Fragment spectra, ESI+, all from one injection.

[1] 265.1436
MAJOR, over 20%: 93.0700 [C7H9+]; 99.0441 [C5H7O2+]; 109.0649 [C7H9O+]; 113.0597 [C6H9O2+]; 119.0855 [C9H11+]; 123.0805; 131.0073; 131.0704 [C6H11O3+]; 145.1013 [C11H13+]; 147.0805 [C10H11O+]; 149.0963 [C10H13O+]; 151.0755 [C9H11O2+]; 159.1168 [C12H15+]; 161.0962 [C11H13O+]; 187.1118 [C13H15O+ (C2H6O3 lost)]; 189.0911 [C12H13O2+ (C3H8O2 lost)]; 201.1274 [C14H17O+ (CH2O2 + H2O lost)]; 205.1223 [C13H17O2+ (C2H4O2 lost)]; 219.1371 [C14H19O2+ (CH2O2 lost)]; 229.1222 [C15H17O2+ (2 H2O lost)]; 247.1319; 265.1449 [C15H21O4+ precursor]
Interpretation: Composition C15H21O4+; not identified further. (p = 1.00). tR 267 s.

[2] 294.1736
MAJOR, over 20%: 75.0266 [C3H7S+]; 252.1266 [C10H22NO4S+ (C3H6 lost)]; 294.1741 [C13H28NO4S+ precursor]
MODERATE, 5 to 20%: 98.0965 [C6H12N+]; 116.1071 [C6H14NO+]; 117.0733 [C6H13S+]; 119.0162 [C4H7O2S+]; 134.1176 [C6H16NO2+]; 208.1367 [C9H22NO2S+ (C4H6O2 lost)]
MINOR, up to 5%: 87.0442 [C4H7O2+]; 115.0754; 161.0634; 174.1491 [C9H20NO2+]; 259.0983; 276.1252; 276.1621
Interpretation: Tentative composition C13H28NO4S+. (p = 0.75). tR 269 s.

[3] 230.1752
MAJOR, over 20%: 112.1121 [C7H14N+]; 130.1227 [C7H16NO+ from *N1CCCCC1CCO]; 174.1125 [C8H16NO3+ from *OC(=O)N1CCCCC1CCO]; 230.1751 [C12H24NO3+ precursor]
MINOR, up to 5%: 84.0808; 149.0961; 153.0911; 177.0910; 195.1017; 213.1123
Interpretation: Likely Icaridin, CCC(C)OC(=O)N1CCCCC1CCO (C12H23NO3, [M+H]+). (p = 0.81). tR 271 s.
Possible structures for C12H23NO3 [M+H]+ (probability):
- Icaridin, CCC(C)OC(=O)N1CCCCC1CCO, p=81%
- other, p=19%

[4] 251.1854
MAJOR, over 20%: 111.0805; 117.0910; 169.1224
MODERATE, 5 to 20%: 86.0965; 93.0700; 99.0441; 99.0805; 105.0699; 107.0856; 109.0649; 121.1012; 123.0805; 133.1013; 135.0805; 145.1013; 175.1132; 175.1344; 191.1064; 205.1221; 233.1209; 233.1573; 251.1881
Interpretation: Fragments with one fitting formula: 117.0910 C6H13O2+, 86.0965 C5H12N+. Commonly read as 86.0965 (leucine or isoleucine immonium), though other structures fit. tR 271 s.

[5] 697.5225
MAJOR, over 20%: 114.0915 [C6H12NO+ from *C(=O)CCCCCN]; 697.5229 [C36H69N6O7+ precursor]
MODERATE, 5 to 20%: 96.0808 [C6H10N+]; 209.1650 [C12H21N2O+]; 227.1756 [C12H23N2O2+ from *C(=O)CCCCCNC(=O)CCCCCN]; 228.1597 [C12H22NO3+ from *CCCCCC(=O)NCCCCCC(=O)O]; 322.2493 [C18H32N3O2+]; 340.2588 [C18H34N3O3+ from *C(=O)CCCCCNC(=O)CCCCCNC(=O)CCCCCN]; 341.2440 [C18H33N2O4+ from *CCCCCC(=O)NCCCCCC(=O)NCCCCCC(=O)O]; 358.2711 [C18H36N3O4+ from *NCCCCCC(=O)NCCCCCC(=O)NCCCCCC(=O)O]; 453.3442 [C24H45N4O4+ from *C(=O)CCCCCNC(=O)CCCCCNC(=O)CCCCCNC(=O)CCCCCN]; 471.3549 [C24H47N4O5+ from *NCCCCCC(=O)NCCCCCC(=O)NCCCCCC(=O)NCCCCCC(=O)O]; 584.4384 [C30H58N5O6+]; 679.5115 [C36H67N6O6+ (H2O lost)]
MINOR, up to 5%: 113.1074 [C6H13N2+]; 132.1022 [C6H14NO2+ from *NCCCCCC(=O)O]; 226.1915 [C12H24N3O+]; 245.1861 [C12H25N2O3+ from *NCCCCCC(=O)NCCCCCC(=O)O]; 339.2755 [C18H35N4O2+]; 435.3336 [C24H43N4O3+]; 454.3293; 566.4276 [C30H56N5O5+]
Interpretation: Likely NCCCCCC(=O)NCCCCCC(=O)NCCCCCC(=O)NCCCCCC(=O)NCCCCCC(=O)NCCCCCC(=O)O (C36H68N6O7, [M+H]+). (p = 0.79). tR 272 s.
Possible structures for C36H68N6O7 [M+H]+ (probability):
- NCCCCCC(=O)NCCCCCC(=O)NCCCCCC(=O)NCCCCCC(=O)NCCCCCC(=O)NCCCCCC(=O)O, p=79%
- other, p=21%

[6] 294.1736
MAJOR, over 20%: 75.0266 [C3H7S+]; 252.1266 [C10H22NO4S+ (C3H6 lost)]; 294.1739 [C13H28NO4S+ precursor]
MODERATE, 5 to 20%: 98.0965 [C6H12N+]; 116.1071 [C6H14NO+]; 117.0733 [C6H13S+]; 119.0162 [C4H7O2S+]; 134.1176 [C6H16NO2+]; 174.1490 [C9H20NO2+]; 208.1365 [C9H22NO2S+ (C4H6O2 lost)]
MINOR, up to 5%: 115.0754; 161.0633
Interpretation: Tentative composition C13H28NO4S+. (p = 0.75). tR 275 s.

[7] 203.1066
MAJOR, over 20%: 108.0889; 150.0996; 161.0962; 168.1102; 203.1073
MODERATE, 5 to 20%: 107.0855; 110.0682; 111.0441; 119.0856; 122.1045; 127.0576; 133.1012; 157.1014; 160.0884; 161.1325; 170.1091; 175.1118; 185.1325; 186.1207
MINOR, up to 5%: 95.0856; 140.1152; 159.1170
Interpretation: Tentative composition C13H15O2+. Much of the strong signal is not assigned to this ion. tR 276 s.

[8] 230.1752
MAJOR, over 20%: 112.1121 [C7H14N+]; 130.1227 [C7H16NO+ from *N1CCCCC1CCO]; 174.1125 [C8H16NO3+ from *OC(=O)N1CCCCC1CCO]; 230.1751 [C12H24NO3+ precursor]
MINOR, up to 5%: 84.0809; 195.1017
Interpretation: Likely Icaridin, CCC(C)OC(=O)N1CCCCC1CCO (C12H23NO3, [M+H]+). Class: Piperidines. (p = 0.81). tR 277 s.
Possible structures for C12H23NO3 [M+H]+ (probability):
- Icaridin, CCC(C)OC(=O)N1CCCCC1CCO, p=81%
- other, p=19%

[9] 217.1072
MAJOR, over 20%: 111.0441 [C6H7O2+]; 129.0547 [C6H9O3+ (C4H8O2 lost)]; 155.0704 [C8H11O3+ (C2H6O2 lost)]; 173.0810 [C8H13O4+ (C2H4O lost)]; 217.1067 [C10H17O5+ precursor]
MODERATE, 5 to 20%: 83.0493 [C5H7O+]; 89.0598 [C4H9O2+]; 101.0598 [C5H9O2+]; 159.1171; 175.0756; 199.0961 [C10H15O4+ (H2O lost)]; 202.0214
MINOR, up to 5%: 85.0649; 93.0700; 127.0754 [C7H11O2+ (C3H6O3 lost)]; 157.1013; 171.1168; 175.1118; 189.1273; 198.9501; 199.1127; 199.1482
Interpretation: Tentatively Lactone G (AA-DEG), O=C1CCCCC(=O)OCCOCCO1 or a related isomer (C10H16O5, [M+H]+). (p = 0.61). tR 278 s.
Possible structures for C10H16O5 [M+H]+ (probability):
- Lactone G (AA-DEG), O=C1CCCCC(=O)OCCOCCO1, p=43%
- other, p=57%

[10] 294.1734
MAJOR, over 20%: 75.0266 [C3H7S+]; 98.0965 [C6H12N+]; 119.0163 [C4H7O2S+]; 174.1490 [C9H20NO2+]; 252.1267 [C10H22NO4S+ (C3H6 lost)]; 294.1740 [C13H28NO4S+ precursor]
MODERATE, 5 to 20%: 116.1071 [C6H14NO+]; 117.0734 [C6H13S+]; 134.1177 [C6H16NO2+]; 156.1385 [C9H18NO+]; 161.0633 [C7H13O2S+]
MINOR, up to 5%: 81.0700; 99.0442; 114.0915 [C6H12NO+]; 208.1369 [C9H22NO2S+ (C4H6O2 lost)]; 276.1664
Interpretation: Tentative composition C13H28NO4S+. (p = 0.75). tR 281 s.

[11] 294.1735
MAJOR, over 20%: 75.0266 [C3H7S+]; 119.0163 [C4H7O2S+]; 174.1490 [C9H20NO2+]; 252.1267 [C10H22NO4S+ (C3H6 lost)]; 294.1740 [C13H28NO4S+ precursor]
MODERATE, 5 to 20%: 98.0965 [C6H12N+]; 116.1071 [C6H14NO+]; 117.0733 [C6H13S+]; 134.1177 [C6H16NO2+]; 156.1385 [C9H18NO+]; 161.0632 [C7H13O2S+]
MINOR, up to 5%: 114.0915; 149.0963; 167.1069; 208.1367 [C9H22NO2S+ (C4H6O2 lost)]; 234.1149; 276.1625
Interpretation: Tentative composition C13H28NO4S+. (p = 0.75). tR 287 s.

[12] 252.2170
MAJOR, over 20%: 107.0857 [C8H11+]; 109.0647 [C7H9O+]; 117.0911 [C6H13O2+]; 118.0944; 131.1068 [C7H15O2+]; 181.0863; 207.1593 [C10H23O4+ (C2H7N lost)]; 216.1469; 217.0629; 234.1181; 234.1558
MODERATE, 5 to 20%: 81.0702 [C6H9+]; 93.0699 [C7H9+]; 99.0442 [C5H7O2+]; 121.0651; 123.0805; 135.0807; 147.0807; 175.0756; 176.1157; 192.1474; 217.0863
Interpretation: Likely formula C12H26O4 ([M+NH4]+, ion C12H30NO4+). (p = 0.78). tR 287 s.

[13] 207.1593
MAJOR, over 20%: 131.1067 [C7H15O2+ (C3H8O2 lost)]; 149.0963
MODERATE, 5 to 20%: 93.0701 [C7H9+]; 95.0492 [C6H7O+]; 105.0698 [C8H9+]; 107.0856 [C8H11+]; 109.0648 [C7H9O+ (C3H14O3 lost)]; 117.0911 [C6H13O2+ (C4H10O2 lost)]; 119.0855 [C9H11+ (CH12O4 lost)]; 121.1011; 123.0808; 131.0860; 133.1011; 147.0808; 147.1169; 151.0756; 161.0962; 165.0911; 165.1276; 171.1172; 189.0904; 189.1276
Interpretation: Tentative composition C10H23O4+. (p = 0.56). tR 288 s.
Possible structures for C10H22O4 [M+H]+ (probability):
- 1,1-bis(2-methoxyethoxy)-2-methylpropane, COCCOC(OCCOC)C(C)C, p=13%
- COCC(C)OCC(C)OCC(C)O, p=6%
- other, p=81%

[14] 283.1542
MAJOR, over 20%: 93.0700 [C7H9+]; 95.0492 [C6H7O+]; 95.0856 [C7H11+]; 99.0441 [C5H7O2+]; 107.0856 [C8H11+]; 109.0649 [C7H9O+]; 119.0856 [C9H11+]; 121.1013; 123.0805; 137.0962 [C9H13O+]; 145.1013 [C11H13+]; 149.0963 [C10H13O+]; 159.1170 [C12H15+]; 163.1120 [C11H15O+]; 165.0911 [C10H13O2+]; 183.1017 [C10H15O3+]; 187.1118 [C13H15O+ (C2H8O4 lost)]; 205.1226 [C13H17O2+ (C2H6O3 lost)]; 207.1016 [C12H15O3+ (C3H8O2 lost)]; 223.1330 [C13H19O3+ (C2H4O2 lost)]; 247.1333 [C15H19O3+ (2 H2O lost)]; 265.1440 [C15H21O4+ (H2O lost)]
Interpretation: Likely formula C15H22O5 ([M+H]+, ion C15H23O5+). (p = 0.77). tR 290 s.
Possible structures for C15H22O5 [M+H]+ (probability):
- artemisinin, CC1CCC2C(C)C(=O)OC3OC4(C)CCC1C32OO4, p=24%
- CCC1C(=O)OC2OC3(C)CCC4CCCC1C42OO3, p=7%
- CC1COC2OC3(C)CCC4C(C)C(=O)CC1C24OO3, p=6%
- CC1CCC2CC(=O)OC3(C)OC4(C)CCC1C23OO4, p=6%
- CC12CC3OC4CCC(=O)OC4CC3OC1CCCO2, p=5%
- other, p=52%

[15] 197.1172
MAJOR, over 20%: 97.0649 [C6H9O+]; 107.0856 [C8H11+ (C3H6O3 lost)]; 133.1012 [C10H13+ (CH2O2 + H2O lost)]; 135.1168 [C10H15+ (CH2O3 lost)]; 139.0754 [C8H11O2+ (C3H6O lost)]; 161.0962 [C11H13O+ (2 H2O lost)]; 179.1067 [C11H15O2+ (H2O lost)]; 197.1172 [C11H17O3+ precursor]
MODERATE, 5 to 20%: 79.0545 [C6H7+]; 85.0286 [C4H5O2+]; 93.0700 [C7H9+]; 95.0856 [C7H11+]; 105.0699 [C8H9+ (C3H8O3 lost)]; 109.0649 [C7H9O+ (C4H8O2 lost)]; 111.0805 [C7H11O+ (C4H6O2 lost)]; 113.0961 [C7H13O+ (C4H4O2 lost)]; 119.0856 [C9H11+ (C2H6O3 lost)]; 121.0648 [C8H9O+ (C3H8O2 lost)]; 137.0598 [C8H9O2+ (C3H8O lost)]; 137.0961 [C9H13O+ (C2H4O2 lost)]; 151.1118 [C10H15O+ (CH2O2 lost)]; 155.1067 [C9H15O2+ (C2H2O lost)]
Interpretation: [M+H]+ of C11H16O3; best candidate, uncertain: Loliolide, CC1(C)CC(O)CC2(C)OC(=O)C=C12. (p = 0.61). tR 299 s.
Possible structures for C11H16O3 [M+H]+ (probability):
- Loliolide, CC1(C)CC(O)CC2(C)OC(=O)C=C12, p=61%
- other, p=39%

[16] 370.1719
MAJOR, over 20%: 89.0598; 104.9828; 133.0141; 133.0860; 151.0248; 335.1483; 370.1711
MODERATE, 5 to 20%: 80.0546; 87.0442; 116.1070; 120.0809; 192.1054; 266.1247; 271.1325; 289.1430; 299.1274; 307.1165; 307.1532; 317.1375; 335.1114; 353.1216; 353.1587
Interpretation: Fragments with one fitting formula: 133.0860 C6H13O3+, 120.0809 C8H10N+, 116.1070 C6H14NO+, 89.0598 C4H9O2+, 87.0442 C4H7O2+. Commonly read as 133.0860 (polyethylene glycol unit), 89.0598 (polyethylene glycol unit), though other structures fit. tR 301 s.

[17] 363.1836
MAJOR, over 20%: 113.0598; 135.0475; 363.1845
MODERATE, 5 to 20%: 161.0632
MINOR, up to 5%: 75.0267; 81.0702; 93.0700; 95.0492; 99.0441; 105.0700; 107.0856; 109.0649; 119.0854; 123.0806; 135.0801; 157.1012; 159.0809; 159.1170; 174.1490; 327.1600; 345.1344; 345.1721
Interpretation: Fragments with one fitting formula: 113.0598 C6H9O2+. Candidate ion formulas, none certain: C17H31O6S+ (85% of fragment height). tR 314 s.

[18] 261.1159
MAJOR, over 20%: 93.0700 [C7H9+]; 105.0700 [C8H9+]; 109.1013 [C8H13+]; 113.0598 [C6H9O2+]; 119.0856 [C9H11+]; 121.1013; 161.1327 [C12H17+ (H4O4S lost)]; 261.1172 [C12H21O4S+ precursor]
MODERATE, 5 to 20%: 81.0701 [C6H9+]; 95.0856 [C7H11+]; 107.0856 [C8H11+]; 109.0649 [C7H9O+]; 133.1012 [C10H13+]; 135.1169 [C10H15+]; 159.1171 [C12H15+]; 161.0965 [C11H13O+]; 179.1432 [C12H19O+ (H2O3S lost)]; 201.0936 [C10H17O2S+ (C2H4O2 lost)]; 201.1272; 203.1067; 243.1063; 243.1378
Interpretation: Likely formula C12H20O4S ([M+H]+, ion C12H21O4S+). (p = 0.72). tR 328 s.

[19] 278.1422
MAJOR, over 20%: 105.0700 [C8H9+]; 109.1013 [C8H13+]; 121.1013; 161.1326; 261.1156 [C12H21O4S+ (NH3 lost)]
MODERATE, 5 to 20%: 81.0701 [C6H9+]; 93.0700 [C7H9+]; 113.0597 [C6H9O2+]; 119.0857 [C9H11+]; 135.1168 [C10H15+]; 174.1490 [C9H20NO2+]; 179.1432 [C12H19O+ (H5NO3S lost)]; 201.0944 [C10H17O2S+ (C2H7NO2 lost)]; 243.1048 [C12H19O3S+ (H2O + NH3 lost)]
MINOR, up to 5%: 95.0856 [C7H11+]; 107.0856; 113.0962; 127.1118 [C8H15O+]; 133.1013; 278.1420 [C12H24NO4S+ precursor]
Interpretation: Likely formula C12H20O4S ([M+NH4]+, ion C12H24NO4S+). (p = 0.87). tR 328 s.

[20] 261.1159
MAJOR, over 20%: 105.0700 [C8H9+]; 109.1014 [C8H13+]; 113.0598 [C6H9O2+]; 119.0857 [C9H11+]; 121.1013; 161.1327 [C12H17+ (H4O4S lost)]; 261.1151 [C12H21O4S+ precursor]
MODERATE, 5 to 20%: 81.0701 [C6H9+]; 93.0700 [C7H9+]; 95.0856 [C7H11+]; 107.0856 [C8H11+]; 123.0807; 133.1013 [C10H13+]; 159.1169 [C12H15+]; 161.0966 [C11H13O+]; 179.1434 [C12H19O+ (H2O3S lost)]; 201.0927; 201.1273; 203.1070; 219.0575; 243.1038; 243.1383
Interpretation: Likely formula C12H20O4S ([M+H]+, ion C12H21O4S+). (p = 0.72). tR 333 s.

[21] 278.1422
MAJOR, over 20%: 105.0700 [C8H9+]; 109.1013 [C8H13+]; 121.1012; 161.1326; 261.1156 [C12H21O4S+ (NH3 lost)]
MODERATE, 5 to 20%: 81.0701 [C6H9+]; 93.0700 [C7H9+]; 113.0597 [C6H9O2+]; 119.0856 [C9H11+]; 135.1169 [C10H15+]; 179.1431 [C12H19O+ (H5NO3S lost)]; 243.1050 [C12H19O3S+ (H2O + NH3 lost)]
MINOR, up to 5%: 79.0545; 95.0856; 107.0856; 127.1118 [C8H15O+]; 133.1012; 174.1490 [C9H20NO2+]; 201.0943; 203.0912; 278.1425 [C12H24NO4S+ precursor]
Interpretation: Likely formula C12H20O4S ([M+NH4]+, ion C12H24NO4S+). (p = 0.87). tR 335 s.

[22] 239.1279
MAJOR, over 20%: 98.0965; 99.0441 [C5H7O2+]; 126.0914; 179.1067 [C11H15O2+ (C2H4O2 lost)]; 221.1175 [C13H17O3+ (H2O lost)]
MODERATE, 5 to 20%: 93.0700 [C7H9+]; 107.0856 [C8H11+]; 109.0649 [C7H9O+]; 111.0805 [C7H11O+]; 119.0856 [C9H11+]; 123.0805; 133.1012 [C10H13+]; 135.0805 [C9H11O+]; 137.0962 [C9H13O+]; 161.0963 [C11H13O+ (C2H6O3 lost)]; 163.0754 [C10H11O2+ (C3H8O2 lost)]; 175.1119 [C12H15O+ (CH2O2 + H2O lost)]; 181.0860 [C10H13O3+ (C3H6O lost)]; 193.1224 [C12H17O2+ (CH2O2 lost)]; 203.1068 [C13H15O2+ (2 H2O lost)]; 221.1527; 239.1279 [C13H19O4+ precursor]
Interpretation: Composition C13H19O4+; not identified further. (p = 1.00). tR 336 s.

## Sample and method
Source given for the study: environmental samples
Acquired on: Q Exactive
Study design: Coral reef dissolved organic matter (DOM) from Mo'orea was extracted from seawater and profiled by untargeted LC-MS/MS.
Setting: coral reef, Mo'orea
Material: seawater DOM (PPL extract)
Method: Q Exactive LC-MS/MS, PPL extract
Dataset: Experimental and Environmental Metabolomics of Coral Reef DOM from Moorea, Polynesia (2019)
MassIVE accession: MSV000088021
